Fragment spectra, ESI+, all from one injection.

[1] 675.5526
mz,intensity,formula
675.5522,999,precursor
573.4844,115,
551.5008,169,C33H68NaO4+
433.3293,96,C25H46NaO4+
411.3441,149,
405.2954,104,
383.3148,241,C21H44NaO4+
303.3284,104,
109.1011,90,C8H13+
95.0856,156,C7H11+
85.0649,221,C5H9O+
81.0701,133,C6H9+
71.0860,125,C5H11+
57.0704,307,C4H9+
Assignment: C40H76NaO6+; most likely C40H76O6 as [M+Na]+. No structure assigned. Confidence 0.73. tR 462 s.

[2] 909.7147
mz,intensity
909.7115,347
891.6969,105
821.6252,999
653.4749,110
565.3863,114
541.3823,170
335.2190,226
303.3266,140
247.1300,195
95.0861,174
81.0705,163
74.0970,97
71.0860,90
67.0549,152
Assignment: By mass alone: 95.0861 C7H11+, 81.0705 C6H9+, 74.0970 C4H12N+, 71.0860 C5H11+. tR 465 s.

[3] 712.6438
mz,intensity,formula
303.3194,23,
218.2403,26,
218.2145,100,
74.0969,999,
57.0704,120,C4H9+
Assignment: Ion formula probably C43H86NO6+. Confidence 0.81. tR 457 s.

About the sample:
Mass spectrometer: Q Exactive HF
Run details: run type: medium control; method: high mass range acquisition
Title: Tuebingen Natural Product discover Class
